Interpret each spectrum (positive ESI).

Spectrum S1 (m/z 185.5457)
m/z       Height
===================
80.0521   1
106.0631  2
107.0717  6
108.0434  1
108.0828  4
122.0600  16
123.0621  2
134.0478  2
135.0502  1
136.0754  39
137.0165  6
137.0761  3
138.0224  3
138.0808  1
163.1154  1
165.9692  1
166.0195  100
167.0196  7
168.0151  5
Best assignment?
No confident match or formula. It comes off at 2.7 min.

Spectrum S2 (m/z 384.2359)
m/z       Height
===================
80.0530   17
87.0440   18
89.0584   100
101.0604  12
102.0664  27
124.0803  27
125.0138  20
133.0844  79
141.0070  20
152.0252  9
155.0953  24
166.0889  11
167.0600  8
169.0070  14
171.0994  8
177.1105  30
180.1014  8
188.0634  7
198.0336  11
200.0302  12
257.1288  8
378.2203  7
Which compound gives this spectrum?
Low-mass fragments fit 87.0440 C4H7O2+. It comes off at 2.7 min.

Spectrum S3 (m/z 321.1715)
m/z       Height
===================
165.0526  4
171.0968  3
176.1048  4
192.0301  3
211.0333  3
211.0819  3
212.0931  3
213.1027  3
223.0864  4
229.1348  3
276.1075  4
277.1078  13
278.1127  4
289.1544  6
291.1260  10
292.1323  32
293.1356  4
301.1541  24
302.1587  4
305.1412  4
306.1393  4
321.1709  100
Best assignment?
Tentative composition C19H21N4O+. Possibly formed in the source. It comes off at 3.0 min.

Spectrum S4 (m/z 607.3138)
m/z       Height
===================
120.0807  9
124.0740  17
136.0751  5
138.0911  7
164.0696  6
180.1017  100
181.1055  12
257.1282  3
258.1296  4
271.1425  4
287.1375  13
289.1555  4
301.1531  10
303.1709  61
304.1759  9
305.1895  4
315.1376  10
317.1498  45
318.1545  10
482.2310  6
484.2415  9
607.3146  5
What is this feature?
Likely formula C33H42N4O7 ([M+H]+, ion C33H43N4O7+). It comes off at 3.0 min.
Assigned peaks: 607.3146 = C33H43N4O7+ (precursor); 484.2415 = C26H34N3O6+ (loss of C7H9NO); 482.2310 = C31H32NO4+ (loss of C2H11N3O3); 317.1498 = C20H19N3O+•; 315.1376 = C22H19O2+; 303.1709 = C20H21N3+•; 301.1531 = C17H21N2O3+; 287.1375 = C16H19N2O3+; 258.1296 = C7H20N3O7+; 180.1017 = C10H14NO2+; 164.0696 = C9H10NO2+; 138.0911 = C8H12NO+; 136.0751 = C8H10NO+; 124.0740 = C5H8N4+•; 120.0807 = C8H10N+

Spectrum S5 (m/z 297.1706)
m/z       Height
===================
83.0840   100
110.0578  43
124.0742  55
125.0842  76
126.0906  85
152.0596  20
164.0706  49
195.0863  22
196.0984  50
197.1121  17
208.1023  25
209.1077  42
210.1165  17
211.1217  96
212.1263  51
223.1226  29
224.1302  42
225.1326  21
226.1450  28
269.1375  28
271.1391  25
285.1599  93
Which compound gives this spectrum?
Tentative composition C17H21N4O+. This scan alone may not settle the call. It comes off at 2.9 min.

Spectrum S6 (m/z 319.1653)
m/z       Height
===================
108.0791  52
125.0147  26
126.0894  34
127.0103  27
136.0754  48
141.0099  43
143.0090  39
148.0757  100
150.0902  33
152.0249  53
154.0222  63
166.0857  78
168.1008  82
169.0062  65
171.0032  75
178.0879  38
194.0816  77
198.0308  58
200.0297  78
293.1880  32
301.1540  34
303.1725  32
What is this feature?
Likely formula C17H22N2O4 ([M+H]+, ion C17H23N2O4+). It comes off at 2.8 min.

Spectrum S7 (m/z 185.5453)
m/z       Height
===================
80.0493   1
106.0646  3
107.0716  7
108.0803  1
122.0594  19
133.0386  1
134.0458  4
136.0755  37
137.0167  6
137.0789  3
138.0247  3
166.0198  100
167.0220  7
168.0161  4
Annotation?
Unassigned. It comes off at 2.7 min.

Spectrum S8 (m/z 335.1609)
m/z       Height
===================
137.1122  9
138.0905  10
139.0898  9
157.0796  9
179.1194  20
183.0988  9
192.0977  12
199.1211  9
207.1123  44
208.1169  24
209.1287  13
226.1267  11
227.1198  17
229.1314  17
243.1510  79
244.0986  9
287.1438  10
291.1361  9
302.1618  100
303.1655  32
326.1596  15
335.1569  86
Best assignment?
Tentative composition C17H23N2O5+. This scan alone may not settle the call. It comes off at 2.9 min.

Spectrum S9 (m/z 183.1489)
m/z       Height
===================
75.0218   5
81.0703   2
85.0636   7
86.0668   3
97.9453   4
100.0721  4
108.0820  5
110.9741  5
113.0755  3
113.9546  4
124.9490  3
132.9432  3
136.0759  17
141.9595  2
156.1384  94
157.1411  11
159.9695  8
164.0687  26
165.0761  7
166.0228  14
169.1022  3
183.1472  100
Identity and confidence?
Likely formula C10H18N2O ([M+H]+, ion C10H19N2O+). This scan alone may not settle the call. It comes off at 2.8 min.
Assigned peaks: 183.1472 = C10H19N2O+ (precursor); 156.1384 = C9H18NO+ (loss of HCN); 85.0636 = C5H9O+ (loss of C5H10N2)

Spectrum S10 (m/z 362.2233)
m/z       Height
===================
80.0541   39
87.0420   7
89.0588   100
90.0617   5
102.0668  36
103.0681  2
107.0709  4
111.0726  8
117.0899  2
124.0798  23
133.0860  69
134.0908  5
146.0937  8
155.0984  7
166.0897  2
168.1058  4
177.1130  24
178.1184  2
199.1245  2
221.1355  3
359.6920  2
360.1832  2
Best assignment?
Low-mass fragments fit 133.0860 C6H13O3+, 89.0588 C4H9O2+. It comes off at 2.7 min.

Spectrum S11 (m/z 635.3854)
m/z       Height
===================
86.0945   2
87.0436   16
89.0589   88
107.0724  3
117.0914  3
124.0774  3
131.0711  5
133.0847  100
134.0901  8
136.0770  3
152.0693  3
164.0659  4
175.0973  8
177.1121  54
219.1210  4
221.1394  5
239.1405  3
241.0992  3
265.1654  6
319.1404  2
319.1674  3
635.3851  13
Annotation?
[M+H]+ of C28H58O15, probably HO-PEG14-OH, OCCOCCOCCOCCOCCOCCOCCOCCOCCOCCOCCOCCOCCOCCO. It comes off at 2.6 min.
Assigned peaks: 635.3851 = C28H59O15+ (precursor); 177.1121 = C8H17O4+ from *CCOCCOCCOCCO; 133.0847 = C6H13O3+ from *CCOCCOCCO; 89.0589 = C4H9O2+ from *CCOCCO; 87.0436 = C4H7O2+
Candidates for C28H58O15 [M+H]+, with the chance of each: HO-PEG14-OH, OCCOCCOCCOCCOCCOCCOCCOCCOCCOCCOCCOCCOCCOCCO (80%); something else (20%)

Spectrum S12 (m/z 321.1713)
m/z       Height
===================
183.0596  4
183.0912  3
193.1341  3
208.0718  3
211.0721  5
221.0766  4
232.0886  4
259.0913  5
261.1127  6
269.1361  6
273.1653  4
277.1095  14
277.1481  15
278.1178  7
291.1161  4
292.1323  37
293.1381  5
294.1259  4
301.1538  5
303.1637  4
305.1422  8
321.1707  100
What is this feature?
Tentative composition C19H21N4O+. Possibly formed in the source. It comes off at 3.0 min.

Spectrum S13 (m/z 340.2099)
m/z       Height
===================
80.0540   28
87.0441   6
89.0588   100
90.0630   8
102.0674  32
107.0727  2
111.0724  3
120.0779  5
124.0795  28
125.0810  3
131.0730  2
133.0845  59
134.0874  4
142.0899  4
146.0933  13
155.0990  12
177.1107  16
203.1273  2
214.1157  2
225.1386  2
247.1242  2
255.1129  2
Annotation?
Low-mass fragments fit 89.0588 C4H9O2+, 87.0441 C4H7O2+. It comes off at 2.7 min.

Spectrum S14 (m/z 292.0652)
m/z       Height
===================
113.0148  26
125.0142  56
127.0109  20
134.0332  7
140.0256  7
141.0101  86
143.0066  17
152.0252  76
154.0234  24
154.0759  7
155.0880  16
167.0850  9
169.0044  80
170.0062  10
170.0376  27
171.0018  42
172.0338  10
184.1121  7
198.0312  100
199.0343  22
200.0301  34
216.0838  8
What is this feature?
No annotation. It comes off at 2.7 min.

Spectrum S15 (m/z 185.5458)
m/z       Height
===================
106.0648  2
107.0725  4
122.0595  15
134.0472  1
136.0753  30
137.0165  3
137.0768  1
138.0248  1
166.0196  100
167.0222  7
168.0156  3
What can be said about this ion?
Unknown. It comes off at 2.7 min.

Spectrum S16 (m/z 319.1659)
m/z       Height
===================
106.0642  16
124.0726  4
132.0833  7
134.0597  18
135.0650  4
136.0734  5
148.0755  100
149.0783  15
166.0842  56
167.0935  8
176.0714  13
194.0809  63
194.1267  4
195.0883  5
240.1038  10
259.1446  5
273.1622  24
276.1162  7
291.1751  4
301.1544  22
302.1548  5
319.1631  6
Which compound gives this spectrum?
Likely formula C17H22N2O4 ([M+H]+, ion C17H23N2O4+). This scan alone may not settle the call. It comes off at 2.8 min.
Assigned peaks: 319.1631 = C17H23N2O4+ (precursor); 301.1544 = C17H21N2O3+ (loss of H2O); 194.0809 = C10H12NO3+ (loss of C7H11NO); 148.0755 = C9H10NO+ (loss of C8H13NO3); 134.0597 = C8H8NO+ (loss of C9H15NO3); 106.0642 = C7H8N+

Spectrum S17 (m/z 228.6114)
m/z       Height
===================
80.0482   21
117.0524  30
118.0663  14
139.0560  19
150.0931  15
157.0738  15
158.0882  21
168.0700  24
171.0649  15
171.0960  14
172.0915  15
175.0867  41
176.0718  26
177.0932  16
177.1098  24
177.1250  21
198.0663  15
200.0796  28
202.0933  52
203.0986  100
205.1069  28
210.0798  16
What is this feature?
Unassigned. It comes off at 2.8 min.

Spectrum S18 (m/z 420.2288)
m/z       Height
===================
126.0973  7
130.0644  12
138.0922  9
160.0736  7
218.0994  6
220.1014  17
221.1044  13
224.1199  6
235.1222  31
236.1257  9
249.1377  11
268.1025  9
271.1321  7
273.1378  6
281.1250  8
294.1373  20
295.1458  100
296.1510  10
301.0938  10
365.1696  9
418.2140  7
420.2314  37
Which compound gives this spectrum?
Tentative composition C25H30N3O3+. It comes off at 2.9 min.
Assigned peaks: 295.1458 = C23H19+ (loss of C2H11N3O3); 294.1373 = C23H18+•; 273.1378 = C19H17N2+ (loss of C6H13NO3); 271.1321 = C17H19O3+ (loss of C8H11N3); 249.1377 = C17H17N2+ (loss of C8H13NO3); 235.1222 = C16H15N2+ (loss of C9H15NO3); 221.1044 = C12H15NO3+•; 130.0644 = C9H8N+
Candidates for C25H29N3O3 [M+H]+, with the chance of each: CC(C)N(CCCCOCC(=O)O)c1cnc(-c2ccccc2)c(-c2ccccc2)n1 (10%); something else (90%)

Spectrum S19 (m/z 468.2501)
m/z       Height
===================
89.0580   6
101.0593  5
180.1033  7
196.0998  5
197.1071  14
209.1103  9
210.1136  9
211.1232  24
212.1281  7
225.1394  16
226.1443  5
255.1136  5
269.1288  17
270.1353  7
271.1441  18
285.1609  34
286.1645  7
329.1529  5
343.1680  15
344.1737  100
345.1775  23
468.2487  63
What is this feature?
Tentative composition C26H34N3O5+. Possibly formed in the source. It comes off at 2.8 min.
Assigned peaks: 468.2487 = C26H34N3O5+ (precursor); 344.1737 = C24H24O2+•; 343.1680 = C24H23O2+ (loss of C2H11N3O3); 329.1529 = C23H21O2+ (loss of C3H13N3O3); 285.1609 = C22H21+ (loss of C4H13N3O5); 271.1441 = C16H19N2O2+ (loss of C10H15NO3); 197.1071 = C13H13N2+; 101.0593 = C5H9O2+

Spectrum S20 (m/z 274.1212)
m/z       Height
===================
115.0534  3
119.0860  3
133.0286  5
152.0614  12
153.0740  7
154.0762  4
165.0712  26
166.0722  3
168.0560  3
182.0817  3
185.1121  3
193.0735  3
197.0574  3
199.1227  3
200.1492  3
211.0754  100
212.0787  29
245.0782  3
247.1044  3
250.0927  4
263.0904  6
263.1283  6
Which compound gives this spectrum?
Candidate ion formulas, none certain: C12H21NO4P+ (32% of fragment height). It comes off at 2.9 min.

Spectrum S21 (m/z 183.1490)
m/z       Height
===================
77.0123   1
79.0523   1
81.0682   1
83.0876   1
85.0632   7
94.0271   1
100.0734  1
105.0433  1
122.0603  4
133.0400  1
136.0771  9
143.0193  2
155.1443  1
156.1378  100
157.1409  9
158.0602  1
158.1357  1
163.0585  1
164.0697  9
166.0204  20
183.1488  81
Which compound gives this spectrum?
Likely formula C10H18N2O ([M+H]+, ion C10H19N2O+). This scan alone may not settle the call. It comes off at 2.8 min.
Assigned peaks: 183.1488 = C10H19N2O+ (precursor); 156.1378 = C9H18NO+ (loss of HCN)

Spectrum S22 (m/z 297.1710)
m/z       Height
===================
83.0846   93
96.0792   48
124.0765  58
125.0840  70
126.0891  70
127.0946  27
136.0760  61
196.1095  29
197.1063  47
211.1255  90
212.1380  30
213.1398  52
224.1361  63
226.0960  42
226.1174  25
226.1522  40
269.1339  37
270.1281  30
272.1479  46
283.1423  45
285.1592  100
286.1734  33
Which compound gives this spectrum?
Tentative composition C17H21N4O+. This scan alone may not settle the call. Some main peaks are unassigned, so the spectrum may be mixed. It comes off at 2.9 min.

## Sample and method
Species: Homo sapiens
Mass spectrometer: maXis
Method: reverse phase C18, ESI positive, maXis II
Extract: methanol-water (1:1)
Material: feces
Clinical group: liver cirrhosis
Title: twin study
Accession: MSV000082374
